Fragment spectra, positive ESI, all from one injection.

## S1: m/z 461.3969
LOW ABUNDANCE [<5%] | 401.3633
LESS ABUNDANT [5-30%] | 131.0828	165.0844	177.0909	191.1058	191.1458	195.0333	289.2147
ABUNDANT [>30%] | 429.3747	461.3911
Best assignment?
Ion formula probably C30H53O3+. (p = 0.70). RT = 333 s.
Structure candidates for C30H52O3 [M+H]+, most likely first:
COCc1c(C)c2c(c(C)c1O)CCC(C)(CCCC(C)CCCC(C)CCCC(C)C)O2 0.25
COCc1c(C)c(C)c(O)c2c1OC(C)(CCCC(C)CCCC(C)CCCC(C)C)CC2 0.12
COC1CCC(C)C2CCC3(C)C(C(C)CCCC(C)C)CCC3C2C=CCCOC(=O)C1 0.05
not listed 0.58

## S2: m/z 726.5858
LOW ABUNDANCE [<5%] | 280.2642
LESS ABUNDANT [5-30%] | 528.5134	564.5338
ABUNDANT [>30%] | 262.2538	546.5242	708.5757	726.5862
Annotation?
Tentatively the lipid HexCer 36:2;O2 (C42H79NO8, [M+H]+). (p = 0.58). RT = 384 s

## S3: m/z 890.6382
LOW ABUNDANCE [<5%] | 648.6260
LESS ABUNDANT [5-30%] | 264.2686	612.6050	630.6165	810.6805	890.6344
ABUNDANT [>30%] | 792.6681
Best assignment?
Tentatively the lipid SHexCer 42:2;O2 (C48H91NO11S, [M+H]+). (p = 0.64). RT = 405 s

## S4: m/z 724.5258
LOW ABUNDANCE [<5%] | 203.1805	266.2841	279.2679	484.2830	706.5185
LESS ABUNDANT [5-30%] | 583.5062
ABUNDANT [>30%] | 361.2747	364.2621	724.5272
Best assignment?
Tentatively the lipid PE O-36:5 (C41H74NO7P, [M+H]+). (p = 0.59). RT = 409 s

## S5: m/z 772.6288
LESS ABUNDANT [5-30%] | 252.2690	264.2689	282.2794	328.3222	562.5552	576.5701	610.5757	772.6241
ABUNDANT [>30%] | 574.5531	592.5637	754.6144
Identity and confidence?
Ion formula C44H86NO9+; adduct and structure open. Likely class: Fatty Acyls. (p = 1.00). RT = 435 s

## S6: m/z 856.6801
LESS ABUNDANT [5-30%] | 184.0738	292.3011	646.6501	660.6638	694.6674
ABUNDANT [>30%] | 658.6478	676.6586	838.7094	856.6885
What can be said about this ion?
Ion formula probably C49H95NO8P+. (p = 0.59). RT = 520 s

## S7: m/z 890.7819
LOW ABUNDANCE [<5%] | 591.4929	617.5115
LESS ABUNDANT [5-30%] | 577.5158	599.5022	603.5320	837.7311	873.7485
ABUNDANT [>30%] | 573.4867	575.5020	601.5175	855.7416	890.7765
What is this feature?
Ion formula probably C55H104NO7+. RT = 556 s

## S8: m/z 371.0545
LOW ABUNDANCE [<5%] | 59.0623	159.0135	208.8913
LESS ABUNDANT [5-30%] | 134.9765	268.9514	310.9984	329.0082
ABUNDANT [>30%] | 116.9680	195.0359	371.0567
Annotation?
Likely metal adduct ion. A better scan would help confirm this. (p = 0.72). RT = 575 s

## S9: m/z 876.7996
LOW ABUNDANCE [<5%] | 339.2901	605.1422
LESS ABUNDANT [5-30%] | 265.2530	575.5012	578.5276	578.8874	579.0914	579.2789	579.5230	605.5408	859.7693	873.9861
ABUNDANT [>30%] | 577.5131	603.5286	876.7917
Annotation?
Ion formula probably C55H106NO6+. This spectrum alone may not be enough to confirm it. Much of the strong signal is not assigned to this ion. RT = 637 s

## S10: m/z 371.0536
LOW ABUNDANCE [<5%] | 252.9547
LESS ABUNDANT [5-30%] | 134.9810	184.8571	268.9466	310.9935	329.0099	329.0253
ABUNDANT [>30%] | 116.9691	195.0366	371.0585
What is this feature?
Likely metal adduct ion. (p = 0.78). RT = 649 s

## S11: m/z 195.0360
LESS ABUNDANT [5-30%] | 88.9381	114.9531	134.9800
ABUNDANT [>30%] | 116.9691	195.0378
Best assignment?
Likely inorganic or metal-containing ion. (p = 0.80). RT = 661 s

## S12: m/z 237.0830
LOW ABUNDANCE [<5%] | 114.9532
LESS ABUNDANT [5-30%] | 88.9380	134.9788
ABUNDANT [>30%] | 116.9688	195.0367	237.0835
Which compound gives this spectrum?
Reads as calcium adduct ion (CaC8H21O3S+). (p = 0.93). RT = 661 s

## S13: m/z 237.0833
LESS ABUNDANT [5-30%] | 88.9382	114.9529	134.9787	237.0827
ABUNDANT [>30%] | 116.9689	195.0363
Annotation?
Reads as calcium adduct ion (CaC8H21O3S+). (p = 0.93). RT = 689 s

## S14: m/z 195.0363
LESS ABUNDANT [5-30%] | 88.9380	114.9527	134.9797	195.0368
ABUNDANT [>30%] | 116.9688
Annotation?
Likely inorganic or metal-containing ion. (p = 0.80). RT = 692 s

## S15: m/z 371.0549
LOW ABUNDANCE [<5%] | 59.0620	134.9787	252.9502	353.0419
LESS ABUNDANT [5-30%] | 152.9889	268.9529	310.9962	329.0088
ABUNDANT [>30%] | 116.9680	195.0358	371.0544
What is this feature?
Likely metal adduct ion. (p = 0.78). RT = 695 s

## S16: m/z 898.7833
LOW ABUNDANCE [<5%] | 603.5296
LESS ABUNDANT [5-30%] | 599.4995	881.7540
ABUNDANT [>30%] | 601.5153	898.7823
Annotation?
Ion formula probably C55H105NNaO6+. This ion alone may not settle the call. (p = 0.58). RT = 696 s

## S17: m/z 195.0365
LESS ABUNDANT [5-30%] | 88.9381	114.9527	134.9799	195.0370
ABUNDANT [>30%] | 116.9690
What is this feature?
Likely inorganic or metal-containing ion. (p = 0.80). RT = 702 s

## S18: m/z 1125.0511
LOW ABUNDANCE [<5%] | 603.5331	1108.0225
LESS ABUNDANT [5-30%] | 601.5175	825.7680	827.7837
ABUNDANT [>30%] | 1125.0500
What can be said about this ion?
Ion formula probably C73H138NO6+. RT = 765 s

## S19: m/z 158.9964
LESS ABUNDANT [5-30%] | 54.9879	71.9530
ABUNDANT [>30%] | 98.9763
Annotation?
Likely inorganic or metal-containing ion. (p = 0.80). RT = 1088 s

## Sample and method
Organism or sample type: Mus musculus
Sample metadata: material: sciatic nerve; treatment: high-fat diet (54% kcal lard); strain: BTBR; method: QTOF positive mode; time: 36 weeks of age; genotype: ob/+ heterozygote
Data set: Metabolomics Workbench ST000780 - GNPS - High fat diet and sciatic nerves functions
